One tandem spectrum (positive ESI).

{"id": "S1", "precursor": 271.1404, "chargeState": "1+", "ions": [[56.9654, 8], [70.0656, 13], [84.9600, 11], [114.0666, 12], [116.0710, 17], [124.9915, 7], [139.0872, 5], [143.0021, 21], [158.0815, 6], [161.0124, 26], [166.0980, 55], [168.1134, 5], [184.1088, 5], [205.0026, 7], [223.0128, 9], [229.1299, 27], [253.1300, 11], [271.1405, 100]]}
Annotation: [M+H]+ of C11H18N4O4; best candidate, uncertain: CC(=O)NC(CCCNc1nc(O)c(C)[nH]1)C(=O)O. Class: Carboxylic acids and derivatives. tR 54 s.
Peak assignments: 271.1405: precursor; 253.1300: C11H17N4O3+ (loss of H2O); 229.1299: C9H17N4O3+ (loss of C2H2O); 184.1088: C8H14N3O2+ (loss of C3H5NO2); 168.1134: C8H14N3O+; 166.0980: C8H12N3O+; 158.0815: C7H12NO3+; 139.0872: C7H11N2O+; 116.0710: C5H10NO2+; 114.0666: C4H8N3O+; 70.0656: C4H8N+
Structure candidates for C11H18N4O4 [M+H]+, most likely first: CC(=O)NC(CCCNc1nc(O)c(C)[nH]1)C(=O)O: 64%; none of these: 36%

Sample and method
Species: Rattus norvegicus
Mass spectrometer: Q Exactive
Sex: female
Dataset: Nicotine Feeding Response Metabolomics
MassIVE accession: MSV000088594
